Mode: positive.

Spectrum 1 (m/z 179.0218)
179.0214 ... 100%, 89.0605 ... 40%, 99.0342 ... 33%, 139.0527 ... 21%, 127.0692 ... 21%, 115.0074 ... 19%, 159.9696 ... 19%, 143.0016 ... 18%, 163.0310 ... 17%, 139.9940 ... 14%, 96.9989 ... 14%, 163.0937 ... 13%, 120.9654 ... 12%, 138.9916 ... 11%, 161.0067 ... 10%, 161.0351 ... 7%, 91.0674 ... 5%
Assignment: Precursor loses 2 H2O to 143.0016. Eluted at 284 s.

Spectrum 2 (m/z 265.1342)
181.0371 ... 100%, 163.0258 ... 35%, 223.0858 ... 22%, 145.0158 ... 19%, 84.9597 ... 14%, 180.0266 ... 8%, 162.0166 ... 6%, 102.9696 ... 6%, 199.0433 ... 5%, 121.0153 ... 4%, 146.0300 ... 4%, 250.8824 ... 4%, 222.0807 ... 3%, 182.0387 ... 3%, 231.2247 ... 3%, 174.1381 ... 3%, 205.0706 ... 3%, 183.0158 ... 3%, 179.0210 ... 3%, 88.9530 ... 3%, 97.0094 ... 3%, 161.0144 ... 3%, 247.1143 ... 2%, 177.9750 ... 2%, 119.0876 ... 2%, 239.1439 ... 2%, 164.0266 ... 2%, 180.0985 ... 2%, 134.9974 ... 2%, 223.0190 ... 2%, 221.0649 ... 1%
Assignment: Likely metal adduct ion. Eluted at 195 s.

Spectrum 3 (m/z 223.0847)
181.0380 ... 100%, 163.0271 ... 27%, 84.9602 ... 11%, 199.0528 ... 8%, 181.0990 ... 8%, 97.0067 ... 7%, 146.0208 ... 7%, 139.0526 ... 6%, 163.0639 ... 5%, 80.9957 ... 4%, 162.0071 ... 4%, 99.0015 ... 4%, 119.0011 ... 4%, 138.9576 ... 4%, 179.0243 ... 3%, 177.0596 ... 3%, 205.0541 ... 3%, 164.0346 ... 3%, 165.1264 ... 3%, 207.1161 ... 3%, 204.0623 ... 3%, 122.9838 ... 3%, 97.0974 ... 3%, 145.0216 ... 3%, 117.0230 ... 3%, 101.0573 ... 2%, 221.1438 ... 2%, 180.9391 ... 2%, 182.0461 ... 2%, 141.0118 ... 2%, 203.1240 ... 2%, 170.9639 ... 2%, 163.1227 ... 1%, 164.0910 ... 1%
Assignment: Likely metal adduct ion. Eluted at 288 s.

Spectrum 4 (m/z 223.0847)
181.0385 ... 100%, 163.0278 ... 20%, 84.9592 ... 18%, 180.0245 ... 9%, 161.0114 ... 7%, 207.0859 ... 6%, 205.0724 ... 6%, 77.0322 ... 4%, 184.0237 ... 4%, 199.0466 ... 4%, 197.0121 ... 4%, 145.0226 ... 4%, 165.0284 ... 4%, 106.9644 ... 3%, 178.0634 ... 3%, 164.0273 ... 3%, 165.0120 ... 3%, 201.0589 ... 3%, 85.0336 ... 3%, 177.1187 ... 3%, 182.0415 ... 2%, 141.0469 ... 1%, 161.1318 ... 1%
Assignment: Likely metal adduct ion. Eluted at 326 s.

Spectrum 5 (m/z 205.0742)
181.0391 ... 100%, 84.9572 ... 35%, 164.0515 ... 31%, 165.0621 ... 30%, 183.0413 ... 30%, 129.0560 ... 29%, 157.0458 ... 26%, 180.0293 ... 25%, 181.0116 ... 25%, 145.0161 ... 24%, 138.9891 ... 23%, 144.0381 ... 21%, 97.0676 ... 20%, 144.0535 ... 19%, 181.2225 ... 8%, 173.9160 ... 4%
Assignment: Likely metal adduct ion. This scan alone may not settle the call. Eluted at 255 s.

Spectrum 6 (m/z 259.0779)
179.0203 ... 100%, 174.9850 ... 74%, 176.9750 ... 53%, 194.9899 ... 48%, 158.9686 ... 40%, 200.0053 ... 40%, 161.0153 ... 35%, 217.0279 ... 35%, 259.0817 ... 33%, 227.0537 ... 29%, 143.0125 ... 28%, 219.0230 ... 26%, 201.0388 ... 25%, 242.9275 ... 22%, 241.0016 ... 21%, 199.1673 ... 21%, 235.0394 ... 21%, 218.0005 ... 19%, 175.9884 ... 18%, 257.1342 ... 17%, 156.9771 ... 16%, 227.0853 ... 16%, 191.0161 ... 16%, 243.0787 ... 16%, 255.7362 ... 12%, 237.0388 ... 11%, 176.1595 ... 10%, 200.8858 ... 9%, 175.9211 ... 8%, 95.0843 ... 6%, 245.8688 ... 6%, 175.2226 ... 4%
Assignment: Precursor loses CH4O to 227.0537, C3H9N to 200.0053, C5H8 to 191.0161. Eluted at 196 s.

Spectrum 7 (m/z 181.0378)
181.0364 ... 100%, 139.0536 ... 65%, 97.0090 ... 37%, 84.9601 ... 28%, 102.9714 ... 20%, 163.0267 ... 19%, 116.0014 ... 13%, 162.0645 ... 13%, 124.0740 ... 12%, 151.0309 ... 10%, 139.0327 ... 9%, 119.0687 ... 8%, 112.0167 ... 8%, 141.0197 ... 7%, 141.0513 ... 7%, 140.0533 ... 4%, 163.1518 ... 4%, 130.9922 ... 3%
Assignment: Probably not a sample metabolite as such: calcium adduct ion, CaC5H12NO2Na+. This scan alone may not settle the call. Eluted at 202 s.

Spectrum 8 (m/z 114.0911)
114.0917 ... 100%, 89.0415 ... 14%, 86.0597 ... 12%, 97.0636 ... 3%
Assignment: C6H12NO+; most likely C6H11NO as [M+H]+. No structure assigned. Eluted at 268 s.
Peak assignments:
86.0597: C4H8NO+
97.0636: C6H9O+
114.0917: C6H12NO+ precursor
Chance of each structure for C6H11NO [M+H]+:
40% 1-Ethyl-2-pyrrolidinone, CCN1CCCC1=O
60% none of these

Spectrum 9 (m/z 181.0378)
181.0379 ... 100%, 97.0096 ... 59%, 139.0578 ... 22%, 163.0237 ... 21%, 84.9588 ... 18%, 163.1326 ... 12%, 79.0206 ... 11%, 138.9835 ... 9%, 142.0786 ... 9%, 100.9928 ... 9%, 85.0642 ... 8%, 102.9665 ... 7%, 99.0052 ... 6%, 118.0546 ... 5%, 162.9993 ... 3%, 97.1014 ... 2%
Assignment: Probably not a sample metabolite as such: calcium adduct ion, CaC5H12NO2Na+. Eluted at 243 s.

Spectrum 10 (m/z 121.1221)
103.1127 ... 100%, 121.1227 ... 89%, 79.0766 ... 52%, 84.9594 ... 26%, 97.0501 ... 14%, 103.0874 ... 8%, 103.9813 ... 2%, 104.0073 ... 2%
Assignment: Precursor loses H2O to 103.1127. Fragments with one fitting formula: 103.1127 C6H15O+. Eluted at 283 s.

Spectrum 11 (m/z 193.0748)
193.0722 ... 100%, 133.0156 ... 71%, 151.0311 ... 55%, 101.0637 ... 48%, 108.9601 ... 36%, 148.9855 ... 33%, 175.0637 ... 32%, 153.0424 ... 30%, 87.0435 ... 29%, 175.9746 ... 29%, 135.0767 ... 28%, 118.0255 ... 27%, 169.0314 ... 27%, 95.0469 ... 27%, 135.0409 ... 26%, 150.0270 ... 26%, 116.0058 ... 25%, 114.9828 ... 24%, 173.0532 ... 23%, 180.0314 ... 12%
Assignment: Precursor loses H2O to 175.0637. Fragments with one fitting formula: 87.0435 C4H7O2+. Eluted at 318 s.

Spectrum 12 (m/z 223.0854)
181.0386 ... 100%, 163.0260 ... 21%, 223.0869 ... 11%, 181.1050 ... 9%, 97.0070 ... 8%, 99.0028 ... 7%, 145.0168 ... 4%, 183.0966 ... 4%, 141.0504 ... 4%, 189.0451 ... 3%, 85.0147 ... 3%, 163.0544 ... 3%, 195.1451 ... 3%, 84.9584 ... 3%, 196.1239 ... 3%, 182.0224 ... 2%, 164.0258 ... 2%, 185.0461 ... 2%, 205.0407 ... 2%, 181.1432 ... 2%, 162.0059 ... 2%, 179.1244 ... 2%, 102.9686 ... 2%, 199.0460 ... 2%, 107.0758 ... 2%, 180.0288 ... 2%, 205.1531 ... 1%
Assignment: Likely metal adduct ion. Eluted at 254 s.

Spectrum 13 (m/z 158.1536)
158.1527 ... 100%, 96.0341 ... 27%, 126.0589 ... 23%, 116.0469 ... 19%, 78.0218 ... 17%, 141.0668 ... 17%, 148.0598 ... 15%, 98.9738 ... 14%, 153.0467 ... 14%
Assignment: Tentative composition C9H20NO+. This scan alone may not settle the call. Eluted at 197 s.

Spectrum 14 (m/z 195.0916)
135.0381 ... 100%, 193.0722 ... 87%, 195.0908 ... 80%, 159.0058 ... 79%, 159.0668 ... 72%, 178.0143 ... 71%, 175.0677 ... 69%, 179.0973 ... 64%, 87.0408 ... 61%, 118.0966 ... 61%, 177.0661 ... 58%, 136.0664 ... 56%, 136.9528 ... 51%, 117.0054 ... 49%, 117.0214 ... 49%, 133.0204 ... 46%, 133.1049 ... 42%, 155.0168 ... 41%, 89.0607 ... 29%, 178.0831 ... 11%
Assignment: Fragments with one fitting formula: 118.0966 C4H12N3O+, 89.0607 C4H9O2+. Eluted at 202 s.

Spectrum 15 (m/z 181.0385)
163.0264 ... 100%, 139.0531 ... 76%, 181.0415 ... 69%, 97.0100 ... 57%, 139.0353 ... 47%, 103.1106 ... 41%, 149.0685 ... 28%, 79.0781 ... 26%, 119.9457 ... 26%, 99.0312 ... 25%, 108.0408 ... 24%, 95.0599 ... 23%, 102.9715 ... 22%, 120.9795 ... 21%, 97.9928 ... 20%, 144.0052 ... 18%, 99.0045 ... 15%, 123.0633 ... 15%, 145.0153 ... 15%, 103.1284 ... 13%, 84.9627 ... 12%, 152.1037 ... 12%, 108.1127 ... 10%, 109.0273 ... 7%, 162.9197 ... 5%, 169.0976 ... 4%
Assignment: Probably not a sample metabolite as such: calcium adduct ion, CaC5H12NO2Na+. This scan alone may not settle the call. Eluted at 276 s.

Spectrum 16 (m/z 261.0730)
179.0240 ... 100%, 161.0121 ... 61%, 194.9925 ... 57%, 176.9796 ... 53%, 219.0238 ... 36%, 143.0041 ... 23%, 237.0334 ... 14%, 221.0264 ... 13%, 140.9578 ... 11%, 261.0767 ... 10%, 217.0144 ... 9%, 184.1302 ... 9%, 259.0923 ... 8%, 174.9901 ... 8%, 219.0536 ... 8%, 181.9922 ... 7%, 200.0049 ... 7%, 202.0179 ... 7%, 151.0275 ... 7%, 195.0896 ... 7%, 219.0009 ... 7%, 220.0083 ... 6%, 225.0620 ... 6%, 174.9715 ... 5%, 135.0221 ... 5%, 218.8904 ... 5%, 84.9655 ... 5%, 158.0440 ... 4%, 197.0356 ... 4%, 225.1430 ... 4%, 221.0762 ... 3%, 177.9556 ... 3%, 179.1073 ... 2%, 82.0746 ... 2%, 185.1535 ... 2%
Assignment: Likely metal adduct ion. Eluted at 249 s.

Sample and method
Mass spectrometer: maXis
This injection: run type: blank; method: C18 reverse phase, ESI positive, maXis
Project: Shiseido skin samples
Tags: skin, beauty products
